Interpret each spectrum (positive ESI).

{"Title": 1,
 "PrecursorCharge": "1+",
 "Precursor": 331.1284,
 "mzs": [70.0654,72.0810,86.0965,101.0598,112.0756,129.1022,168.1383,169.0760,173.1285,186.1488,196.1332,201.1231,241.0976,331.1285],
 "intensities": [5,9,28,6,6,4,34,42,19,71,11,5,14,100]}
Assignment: Best ion formula, uncertain: C17H19N2O5+. Another ion of the same compound would help confirm this. RT 1.8 min.

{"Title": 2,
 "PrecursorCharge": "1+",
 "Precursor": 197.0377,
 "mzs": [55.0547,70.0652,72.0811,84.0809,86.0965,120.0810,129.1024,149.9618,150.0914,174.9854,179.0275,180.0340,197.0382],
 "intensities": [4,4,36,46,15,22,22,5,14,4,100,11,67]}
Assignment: Neutral losses: H2O to 179.0275. RT 2.0 min.

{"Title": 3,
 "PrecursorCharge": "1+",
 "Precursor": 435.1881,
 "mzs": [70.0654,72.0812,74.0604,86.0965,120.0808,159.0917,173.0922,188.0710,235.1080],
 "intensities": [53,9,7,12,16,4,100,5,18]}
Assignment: By mass alone: 173.0922 C7H13N2O3+, 120.0808 C8H10N+, 86.0965 C5H12N+, 74.0604 C3H8NO+, 72.0812 C4H10N+, 70.0654 C4H8N+. Formula candidates: C20H27N4O7+, score 0.11. RT 2.1 min.

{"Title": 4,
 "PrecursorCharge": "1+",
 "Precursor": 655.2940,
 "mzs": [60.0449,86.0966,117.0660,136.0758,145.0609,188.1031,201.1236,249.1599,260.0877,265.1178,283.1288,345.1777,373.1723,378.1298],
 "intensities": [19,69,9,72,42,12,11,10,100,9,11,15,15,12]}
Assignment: By mass alone: 145.0609 C5H9N2O3+, 136.0758 C8H10NO+, 117.0660 C4H9N2O2+, 86.0966 C5H12N+, 60.0449 C2H6NO+. RT 2.1 min.

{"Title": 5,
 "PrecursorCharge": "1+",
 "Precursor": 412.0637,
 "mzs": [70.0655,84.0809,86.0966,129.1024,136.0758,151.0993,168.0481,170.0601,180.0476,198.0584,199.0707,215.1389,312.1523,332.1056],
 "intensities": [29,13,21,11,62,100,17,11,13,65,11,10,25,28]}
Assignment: Ion C16H18N3O6S2+, likely [M+H]+ of C16H17N3O6S2; structure open. Class: Benzimidazoles. RT 2.1 min.
Peak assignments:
70.0655 = C4H8N+
84.0809 = C5H10N+
86.0966 = C5H12N+
129.1024 = C6H13N2O+
136.0758 = C8H10NO+
151.0993 = C9H13NO+•
168.0481 = C8H10NOS+
180.0476 = C9H10NOS+
198.0584 = C9H12NO2S+
199.0707 = C8H11N2O4+
332.1056 = C16H18N3O3S+ (SO3 lost)
Ranked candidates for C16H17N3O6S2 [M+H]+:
COc1c(C)cnc(CS(=O)c2nc3ccc(OS(=O)(=O)O)cc3[nH]2)c1C (in silico): 21%
something else: 79%

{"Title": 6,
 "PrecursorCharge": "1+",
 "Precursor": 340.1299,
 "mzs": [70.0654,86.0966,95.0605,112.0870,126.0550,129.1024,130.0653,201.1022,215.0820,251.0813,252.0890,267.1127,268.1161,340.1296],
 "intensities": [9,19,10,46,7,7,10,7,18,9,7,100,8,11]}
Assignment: By mass alone: 130.0653 C9H8N+, 129.1024 C6H13N2O+, 126.0550 C6H8NO2+, 112.0870 C5H10N3+, 95.0605 C5H7N2+, 86.0966 C5H12N+, 70.0654 C4H8N+. Formula candidates: C18H18N3O4+, score 0.14. RT 2.2 min.

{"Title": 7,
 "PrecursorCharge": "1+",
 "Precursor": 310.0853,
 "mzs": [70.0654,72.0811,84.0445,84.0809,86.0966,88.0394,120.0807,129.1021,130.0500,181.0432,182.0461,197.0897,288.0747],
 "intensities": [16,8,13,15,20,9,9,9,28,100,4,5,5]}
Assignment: Ion C13H16N3O4S+, likely [M+H]+ of C13H15N3O4S; structure open. RT 2.2 min.
Peak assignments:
70.0654 = C4H8N+
72.0811 = C4H10N+
84.0445 = C4H6NO+
84.0809 = C5H10N+
86.0966 = C5H12N+
88.0394 = C3H6NO2+
120.0807 = C8H10N+
130.0500 = C5H8NO3+
181.0432 = C8H9N2OS+

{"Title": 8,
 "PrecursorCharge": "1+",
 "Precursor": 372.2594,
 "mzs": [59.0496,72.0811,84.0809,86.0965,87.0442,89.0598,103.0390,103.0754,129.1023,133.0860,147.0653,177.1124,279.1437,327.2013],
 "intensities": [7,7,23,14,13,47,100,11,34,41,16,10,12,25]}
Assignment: Best ion formula, uncertain: C16H38NO8+. RT 2.2 min.
Peak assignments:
59.0496 = C3H7O+
87.0442 = C4H7O2+
89.0598 = C4H9O2+
103.0390 = C4H7O3+
103.0754 = C5H11O2+
133.0860 = C6H13O3+
147.0653 = C6H11O4+
177.1124 = C8H17O4+
327.2013 = C14H31O8+ (C2H7N lost)

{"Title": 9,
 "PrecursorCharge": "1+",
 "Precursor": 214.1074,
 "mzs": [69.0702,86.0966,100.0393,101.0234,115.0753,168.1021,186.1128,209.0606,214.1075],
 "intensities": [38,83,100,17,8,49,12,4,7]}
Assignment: Likely 2-(3-carboxypropanoylamino)-3-methylpentanoic acid, CCC(C)C(NC(=O)CCC(=O)O)C(=O)O or a close isomer (C10H17NO5, [M+H-H2O]+). RT 2.2 min.
Peak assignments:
69.0702 = C5H9+
86.0966 = C5H12N+
100.0393 = C4H6NO2+
101.0234 = C4H5O3+
115.0753 = C6H11O2+ (C4H5NO2 lost)
168.1021 = C9H14NO2+ (CH2O2 lost)
186.1128 = C9H16NO3+ (CO lost)
214.1075 = precursor
Ranked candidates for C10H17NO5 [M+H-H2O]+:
2-(3-carboxypropanoylamino)-3-methylpentanoic acid, CCC(C)C(NC(=O)CCC(=O)O)C(=O)O: 84%
N-succinyl-leucine, CC(C)CC(NC(=O)CCC(=O)O)C(=O)O: 6%
something else: 10%

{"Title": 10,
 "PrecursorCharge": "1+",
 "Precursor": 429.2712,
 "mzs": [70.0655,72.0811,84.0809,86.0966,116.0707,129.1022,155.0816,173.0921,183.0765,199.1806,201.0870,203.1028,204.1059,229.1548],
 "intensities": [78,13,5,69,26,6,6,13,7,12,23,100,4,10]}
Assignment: Ion C20H37N4O6+, likely [M+H]+ of C20H36N4O6; structure open. RT 2.2 min.
Peak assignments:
70.0655 = C4H8N+
72.0811 = C4H10N+
84.0809 = C5H10N+
86.0966 = C5H12N+
116.0707 = C5H10NO2+
129.1022 = C6H13N2O+
155.0816 = C7H11N2O2+
173.0921 = C7H13N2O3+
183.0765 = C8H11N2O3+
199.1806 = C11H23N2O+
201.0870 = C8H13N2O4+
203.1028 = C8H15N2O4+
229.1548 = C11H21N2O3+

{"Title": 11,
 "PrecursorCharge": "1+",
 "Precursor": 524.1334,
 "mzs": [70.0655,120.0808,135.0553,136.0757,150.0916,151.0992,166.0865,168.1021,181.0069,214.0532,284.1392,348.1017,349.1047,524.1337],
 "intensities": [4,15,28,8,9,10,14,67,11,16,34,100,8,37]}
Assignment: Neutral losses: C6H8O6 to 348.1017. By mass alone: 150.0916 C9H12NO+, 136.0757 C8H10NO+, 120.0808 C8H10N+. Formula candidates: C22H26N3O10S+, score 0.39. RT 2.2 min.

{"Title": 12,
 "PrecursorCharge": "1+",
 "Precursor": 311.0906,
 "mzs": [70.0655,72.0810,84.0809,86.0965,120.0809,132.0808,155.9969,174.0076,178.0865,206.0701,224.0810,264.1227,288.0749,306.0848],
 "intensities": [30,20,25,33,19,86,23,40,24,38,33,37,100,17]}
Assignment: By mass alone: 132.0808 C9H10N+, 120.0809 C8H10N+, 86.0965 C5H12N+, 84.0809 C5H10N+, 72.0810 C4H10N+, 70.0655 C4H8N+. RT 2.2 min.

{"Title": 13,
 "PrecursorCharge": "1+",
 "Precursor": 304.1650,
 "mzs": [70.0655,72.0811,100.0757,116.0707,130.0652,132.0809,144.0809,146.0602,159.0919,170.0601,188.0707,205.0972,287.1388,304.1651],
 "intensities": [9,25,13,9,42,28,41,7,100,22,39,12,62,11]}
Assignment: Likely tryptophylvaline, CC(C)C(NC(=O)C(N)Cc1c[nH]c2ccccc12)C(=O)O or a close isomer (C16H21N3O3, [M+H]+). RT 2.3 min.
Peak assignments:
70.0655 = C4H8N+
72.0811 = C4H10N+
100.0757 = C5H10NO+
116.0707 = C5H10NO2+
130.0652 = C9H8N+
132.0809 = C9H10N+
144.0809 = C10H10N+
146.0602 = C9H8NO+
159.0919 = C10H11N2+
170.0601 = C11H8NO+
188.0707 = C11H10NO2+
205.0972 = C11H13N2O2+ (C5H9NO lost)
287.1388 = C16H19N2O3+ (NH3 lost)
304.1651 = precursor
Ranked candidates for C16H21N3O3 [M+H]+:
tryptophylvaline, CC(C)C(NC(=O)C(N)Cc1c[nH]c2ccccc12)C(=O)O: 73%
something else: 27%

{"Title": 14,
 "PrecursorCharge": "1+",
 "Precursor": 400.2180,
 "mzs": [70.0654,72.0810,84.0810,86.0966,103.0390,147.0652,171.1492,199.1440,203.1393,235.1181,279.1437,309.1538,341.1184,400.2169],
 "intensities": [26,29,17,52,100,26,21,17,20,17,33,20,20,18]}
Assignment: Best ion formula, uncertain: C16H34NO10+. RT 2.3 min.
Peak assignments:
103.0390 = C4H7O3+
147.0652 = C6H11O4+
235.1181 = C10H19O6+
279.1437 = C12H23O7+
309.1538 = C13H25O8+ (C3H9NO2 lost)
400.2169 = precursor

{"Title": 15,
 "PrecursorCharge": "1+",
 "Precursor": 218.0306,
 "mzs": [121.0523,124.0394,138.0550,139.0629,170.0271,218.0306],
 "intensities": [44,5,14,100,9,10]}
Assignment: Formula candidates: C8H12NO2S2+, score 0.67. Top candidate: [M+H]+ of C8H11NO2S2. Under C8H12NO2S2+: fragment formulas: 170.0271 C7H8NO2S+, 138.0550 C7H8NO2+, 124.0394 C6H6NO2+. RT 2.3 min.

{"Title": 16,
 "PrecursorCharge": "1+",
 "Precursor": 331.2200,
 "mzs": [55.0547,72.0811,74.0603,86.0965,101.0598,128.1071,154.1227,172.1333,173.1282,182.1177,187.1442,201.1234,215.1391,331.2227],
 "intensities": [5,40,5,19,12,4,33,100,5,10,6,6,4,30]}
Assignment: By mass alone: 101.0598 C5H9O2+, 86.0965 C5H12N+, 72.0811 C4H10N+, 55.0547 C4H7+. RT 2.3 min.

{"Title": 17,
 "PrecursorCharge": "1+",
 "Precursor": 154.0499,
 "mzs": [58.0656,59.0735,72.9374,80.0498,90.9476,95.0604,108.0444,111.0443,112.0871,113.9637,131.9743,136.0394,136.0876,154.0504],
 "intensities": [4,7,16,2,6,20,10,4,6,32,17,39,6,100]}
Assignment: Tentatively 5-Aminosalicylic acid, Nc1ccc(O)c(C(=O)O)c1 or a related isomer (C7H7NO3, [M+H]+). RT 2.3 min.

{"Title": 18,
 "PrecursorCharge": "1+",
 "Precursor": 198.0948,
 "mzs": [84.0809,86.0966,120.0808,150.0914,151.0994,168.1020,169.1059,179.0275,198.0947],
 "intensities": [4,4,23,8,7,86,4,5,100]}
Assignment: By mass alone: 150.0914 C9H12NO+, 120.0808 C8H10N+. RT 2.3 min.

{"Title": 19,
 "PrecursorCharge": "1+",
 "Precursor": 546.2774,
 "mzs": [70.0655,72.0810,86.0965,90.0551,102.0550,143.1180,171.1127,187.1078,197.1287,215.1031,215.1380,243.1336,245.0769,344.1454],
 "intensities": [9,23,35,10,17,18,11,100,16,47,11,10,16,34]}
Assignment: Best ion formula, uncertain: C23H40N5O10+. RT 2.3 min.
Peak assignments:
70.0655 = C4H8N+
72.0810 = C4H10N+
86.0965 = C5H12N+
90.0551 = C3H8NO2+
102.0550 = C4H8NO2+
143.1180 = C7H15N2O+
171.1127 = C8H15N2O2+
187.1078 = C8H15N2O3+
197.1287 = C10H17N2O2+
215.1031 = C9H15N2O4+
243.1336 = C11H19N2O4+
245.0769 = C9H13N2O6+
344.1454 = C14H22N3O7+

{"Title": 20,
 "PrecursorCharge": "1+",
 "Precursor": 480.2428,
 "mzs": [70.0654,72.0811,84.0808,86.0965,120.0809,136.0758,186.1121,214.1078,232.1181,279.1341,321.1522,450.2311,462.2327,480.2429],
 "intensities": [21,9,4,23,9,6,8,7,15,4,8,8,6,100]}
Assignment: Neutral losses: H2O to 462.2327. By mass alone: 136.0758 C8H10NO+, 120.0809 C8H10N+, 86.0965 C5H12N+, 84.0808 C5H10N+, 72.0811 C4H10N+, 70.0654 C4H8N+. RT 2.3 min.

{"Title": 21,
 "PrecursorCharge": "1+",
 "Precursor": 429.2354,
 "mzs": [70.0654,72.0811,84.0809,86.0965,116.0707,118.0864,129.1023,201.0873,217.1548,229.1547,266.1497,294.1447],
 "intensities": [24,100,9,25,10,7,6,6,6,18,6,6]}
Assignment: By mass alone: 129.1023 C6H13N2O+, 118.0864 C5H12NO2+, 116.0707 C5H10NO2+, 86.0965 C5H12N+, 84.0809 C5H10N+, 72.0811 C4H10N+, 70.0654 C4H8N+. RT 2.3 min.

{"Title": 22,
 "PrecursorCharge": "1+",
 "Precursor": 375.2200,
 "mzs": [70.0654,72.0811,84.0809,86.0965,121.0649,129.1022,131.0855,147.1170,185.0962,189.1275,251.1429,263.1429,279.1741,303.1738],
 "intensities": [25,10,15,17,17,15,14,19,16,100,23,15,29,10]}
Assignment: By mass alone: 147.1170 C11H15+, 131.0855 C10H11+, 129.1022 C6H13N2O+, 121.0649 C8H9O+, 86.0965 C5H12N+, 84.0809 C5H10N+, 72.0811 C4H10N+, 70.0654 C4H8N+. RT 2.4 min.

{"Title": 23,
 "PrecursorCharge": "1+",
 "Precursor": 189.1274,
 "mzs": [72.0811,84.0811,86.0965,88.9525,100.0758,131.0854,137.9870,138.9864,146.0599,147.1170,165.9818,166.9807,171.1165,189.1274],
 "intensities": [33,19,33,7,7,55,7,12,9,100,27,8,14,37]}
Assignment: Neutral losses: H2O to 171.1165, C2H2O to 147.1170. By mass alone: 171.1165 C13H15+, 147.1170 C11H15+, 131.0854 C10H11+. RT 2.4 min.

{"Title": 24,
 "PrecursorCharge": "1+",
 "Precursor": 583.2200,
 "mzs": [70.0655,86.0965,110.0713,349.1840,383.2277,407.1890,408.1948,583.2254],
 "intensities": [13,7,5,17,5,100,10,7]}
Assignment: Neutral losses: C6H8O6 to 407.1890. By mass alone: 86.0965 C5H12N+, 70.0655 C4H8N+. RT 2.4 min.

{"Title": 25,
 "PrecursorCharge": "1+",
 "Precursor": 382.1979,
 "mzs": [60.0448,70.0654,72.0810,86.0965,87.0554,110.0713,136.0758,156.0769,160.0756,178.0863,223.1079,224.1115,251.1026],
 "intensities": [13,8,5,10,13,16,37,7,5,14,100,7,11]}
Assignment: Tentatively Ser-Tyr-Ile, CCC(C)C(NC(=O)C(Cc1ccc(O)cc1)NC(=O)C(N)CO)C(=O)O or a related isomer (C18H27N3O6, [M+H]+). Class: Polypeptides. RT 2.4 min.
Peak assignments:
60.0448 = C2H6NO+
70.0654 = C4H8N+
72.0810 = C4H10N+
86.0965 = C5H12N+
87.0554 = C3H7N2O+
110.0713 = C5H8N3+
136.0758 = C8H10NO+
156.0769 = C6H10N3O2+
160.0756 = C10H10NO+
178.0863 = C10H12NO2+
223.1079 = C11H15N2O3+
251.1026 = C12H15N2O4+
Ranked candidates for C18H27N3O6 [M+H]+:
Ser-Tyr-Ile, CCC(C)C(NC(=O)C(Cc1ccc(O)cc1)NC(=O)C(N)CO)C(=O)O: 18%
Ser-Tyr-Leu, CC(C)CC(NC(=O)C(Cc1ccc(O)cc1)NC(=O)C(N)CO)C(=O)O: 13%
something else: 69%

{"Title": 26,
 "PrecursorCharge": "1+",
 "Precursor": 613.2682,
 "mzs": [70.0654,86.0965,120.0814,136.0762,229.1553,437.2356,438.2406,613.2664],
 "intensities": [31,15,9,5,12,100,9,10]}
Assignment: Neutral losses: C6H8O6 to 437.2356. By mass alone: 136.0762 C8H10NO+, 120.0814 C8H10N+, 86.0965 C5H12N+, 70.0654 C4H8N+. RT 2.5 min.

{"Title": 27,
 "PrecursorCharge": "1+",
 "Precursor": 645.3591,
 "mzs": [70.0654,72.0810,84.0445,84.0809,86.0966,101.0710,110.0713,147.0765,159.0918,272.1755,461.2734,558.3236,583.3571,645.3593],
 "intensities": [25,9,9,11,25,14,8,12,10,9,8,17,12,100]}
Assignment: Ion C30H50N6NaO8+, likely [M+Na]+ of C30H50N6O8; structure open. Another ion of the same compound would help confirm this. RT 2.5 min.
Peak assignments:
70.0654 = C4H8N+
72.0810 = C4H10N+
84.0445 = C4H6NO+
84.0809 = C5H10N+
86.0966 = C5H12N+
101.0710 = C4H9N2O+
110.0713 = C5H8N3+
147.0765 = C5H11N2O3+
159.0918 = C10H11N2+
272.1755 = C16H22N3O+
583.3571 = C29H48N6NaO5+ (CH2O3 lost)
645.3593 = precursor

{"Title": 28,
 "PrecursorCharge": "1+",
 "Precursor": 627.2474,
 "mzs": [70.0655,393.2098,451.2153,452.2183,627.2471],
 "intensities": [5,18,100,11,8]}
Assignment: Ion C24H44NaO17+, likely [M+Na]+ of C24H44O17; structure open. Another ion of the same compound would help confirm this. RT 2.5 min.
Peak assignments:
393.2098 = C16H34NaO9+
451.2153 = C18H36NaO11+
627.2471 = precursor

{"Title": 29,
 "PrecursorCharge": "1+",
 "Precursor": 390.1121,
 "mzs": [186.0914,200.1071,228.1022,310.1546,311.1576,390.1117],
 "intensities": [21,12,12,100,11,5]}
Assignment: Ion C18H20N3O5S+, likely [M+H]+ of C18H19N3O5S; structure open. RT 2.6 min.
Peak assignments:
186.0914 = C12H12NO+
200.1071 = C13H14NO+
310.1546 = C18H20N3O2+ (SO3 lost)
390.1117 = precursor
Ranked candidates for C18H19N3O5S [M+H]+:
Cc1nccn1CC1CCc2c(c3cccc(OS(=O)(=O)O)c3n2C)C1=O: 46%
Cc1nccn1CC1CCc2c(c3ccc(OS(=O)(=O)O)cc3n2C)C1=O: 13%
something else: 41%

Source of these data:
Source: Homo sapiens
MS platform: Q Exactive
Preparation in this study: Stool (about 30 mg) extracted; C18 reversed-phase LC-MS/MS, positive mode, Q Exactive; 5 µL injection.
Material: feces
Clinical group: inflammatory bowel disease
Method: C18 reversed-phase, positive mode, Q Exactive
Title: SEED - Hyperbaric
Repository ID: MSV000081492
